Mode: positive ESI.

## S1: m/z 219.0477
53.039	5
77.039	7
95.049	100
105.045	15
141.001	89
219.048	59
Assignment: Fragment formulas: 141.001 C6H5O2S+, 95.049 C6H7O+, 77.039 C6H5+, 53.039 C4H5+. Likely Diphenylsulfone, O=S(=O)(c1ccccc1)c1ccccc1 (C12H10O2S, [M+H]+). Likely class: Benzene and substituted derivatives. Retention time: 348 s.
Chance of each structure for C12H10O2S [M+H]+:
Diphenylsulfone, O=S(=O)(c1ccccc1)c1ccccc1 0.90
not listed 0.10

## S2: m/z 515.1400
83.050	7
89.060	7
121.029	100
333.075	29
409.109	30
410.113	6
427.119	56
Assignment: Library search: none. Formula: undetermined. By mass alone: 89.060 C4H9O2+, 83.050 C5H7O+. Retention time: 326 s.

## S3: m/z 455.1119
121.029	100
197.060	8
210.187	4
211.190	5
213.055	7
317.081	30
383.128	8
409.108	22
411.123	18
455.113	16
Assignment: Peaks explained: 411.123 C26H19O5+, 409.108 C26H17O5+, 383.128 C25H19O4+, 317.081 C20H13O4+. Ion formula probably C27H19O7+. Retention time: 350 s.

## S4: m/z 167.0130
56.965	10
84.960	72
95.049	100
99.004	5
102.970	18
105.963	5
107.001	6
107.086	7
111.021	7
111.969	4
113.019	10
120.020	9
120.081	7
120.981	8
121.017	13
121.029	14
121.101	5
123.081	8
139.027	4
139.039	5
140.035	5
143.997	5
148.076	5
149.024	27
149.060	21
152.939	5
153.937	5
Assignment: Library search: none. Formula: undetermined. Retention time: 319 s.

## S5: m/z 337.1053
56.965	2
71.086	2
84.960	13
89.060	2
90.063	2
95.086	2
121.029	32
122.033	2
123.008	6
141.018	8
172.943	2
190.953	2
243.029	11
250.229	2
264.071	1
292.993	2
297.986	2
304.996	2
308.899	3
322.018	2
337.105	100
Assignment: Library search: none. Formula: undetermined. By mass alone: 95.086 C7H11+, 89.060 C4H9O2+, 71.086 C5H11+. Retention time: 316 s.

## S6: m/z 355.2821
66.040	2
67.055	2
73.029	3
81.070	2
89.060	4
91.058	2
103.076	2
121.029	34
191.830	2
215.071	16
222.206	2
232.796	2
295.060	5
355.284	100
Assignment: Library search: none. Formula: undetermined. By mass alone: 89.060 C4H9O2+, 81.070 C6H9+, 73.029 C3H5O2+, 67.055 C5H7+. Retention time: 344 s.

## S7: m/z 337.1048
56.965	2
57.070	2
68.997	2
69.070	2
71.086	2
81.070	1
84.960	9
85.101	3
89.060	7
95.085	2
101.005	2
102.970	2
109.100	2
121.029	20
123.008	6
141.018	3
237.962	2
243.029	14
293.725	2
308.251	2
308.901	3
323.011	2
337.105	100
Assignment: Peaks explained: 243.029 C13H7O5+, 141.018 C6H5O4+, 85.101 C6H13+. C18H18NaO5+; most likely C18H18O5 as [M+Na]+. No structure assigned. Retention time: 346 s.

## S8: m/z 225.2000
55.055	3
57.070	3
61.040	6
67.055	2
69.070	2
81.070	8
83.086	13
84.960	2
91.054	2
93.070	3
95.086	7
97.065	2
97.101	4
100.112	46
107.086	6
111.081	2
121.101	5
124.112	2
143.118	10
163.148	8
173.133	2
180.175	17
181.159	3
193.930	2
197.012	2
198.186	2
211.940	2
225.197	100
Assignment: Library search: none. Formula: undetermined. Retention time: 322 s.

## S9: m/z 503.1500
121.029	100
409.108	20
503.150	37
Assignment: C32H23O6+; most likely C32H22O6 as [M+H]+. No structure assigned. Likely class: Benzene and substituted derivatives. Retention time: 352 s.

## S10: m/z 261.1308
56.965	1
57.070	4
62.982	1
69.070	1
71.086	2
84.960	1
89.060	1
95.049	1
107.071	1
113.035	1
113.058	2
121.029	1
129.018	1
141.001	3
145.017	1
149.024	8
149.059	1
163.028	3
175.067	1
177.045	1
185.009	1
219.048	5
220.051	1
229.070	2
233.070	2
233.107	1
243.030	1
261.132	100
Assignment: Likely calcium adduct ion: CaC10H25N2OS+. Retention time: 351 s.

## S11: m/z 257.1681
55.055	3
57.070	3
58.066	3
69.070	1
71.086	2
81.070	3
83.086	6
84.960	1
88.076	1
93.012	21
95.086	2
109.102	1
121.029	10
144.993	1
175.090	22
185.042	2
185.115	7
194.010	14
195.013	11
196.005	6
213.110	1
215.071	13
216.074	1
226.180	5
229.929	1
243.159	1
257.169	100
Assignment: Main product ions: 175.090 C7H15N2OS+, 83.086 C6H11+. Ion formula probably C13H25N2OS+. Retention time: 347 s.

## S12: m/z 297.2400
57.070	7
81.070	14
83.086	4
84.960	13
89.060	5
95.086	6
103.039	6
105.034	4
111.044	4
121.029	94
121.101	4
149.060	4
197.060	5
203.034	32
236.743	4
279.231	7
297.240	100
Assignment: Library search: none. Formula: undetermined. By mass alone: 95.086 C7H11+, 89.060 C4H9O2+, 81.070 C6H9+, 57.070 C4H9+. Retention time: 338 s.

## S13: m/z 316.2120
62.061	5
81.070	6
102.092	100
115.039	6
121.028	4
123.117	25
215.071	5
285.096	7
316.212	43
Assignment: Fragment formulas: 123.117 C9H15+, 115.039 C5H7O3+, 102.092 C5H12NO+, 81.070 C6H9+, 62.061 C2H8NO+. C16H30NO5+; most likely C16H29NO5 as [M+H]+. No structure assigned. Likely class: Fatty Acyls. Retention time: 350 s.
Chance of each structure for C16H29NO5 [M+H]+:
COC(=O)CCC(=O)OCCN1C(C)(C)CC(O)CC1(C)C 0.11
CC1(C)CC(OC(=O)CCCC(=O)O)CC(C)(C)N1CCO (in silico) 0.03
COC(=O)CCC(=O)OC1CC(C)(C)N(CCO)C(C)(C)C1 (in silico) 0.03
not listed 0.83

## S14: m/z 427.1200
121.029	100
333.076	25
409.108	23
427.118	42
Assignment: Assigned ions: 409.108 C26H17O5+, 333.076 C20H13O5+. Ion formula probably C26H19O6+. Retention time: 340 s.

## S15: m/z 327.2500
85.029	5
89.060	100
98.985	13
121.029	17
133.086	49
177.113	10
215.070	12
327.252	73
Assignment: Ion formula probably C17H36NaO4+. Retention time: 332 s.

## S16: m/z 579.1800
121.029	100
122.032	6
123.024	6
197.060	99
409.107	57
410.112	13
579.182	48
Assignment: Fragments: 409.107 C26H17O5+, 197.060 C13H9O2+. Ion formula probably C38H27O6+. Retention time: 352 s.

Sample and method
Mass spectrometer: Q Exactive
Sample: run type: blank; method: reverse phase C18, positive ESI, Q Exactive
Dataset: ABX 3D Mouse Plates 1-16
MassIVE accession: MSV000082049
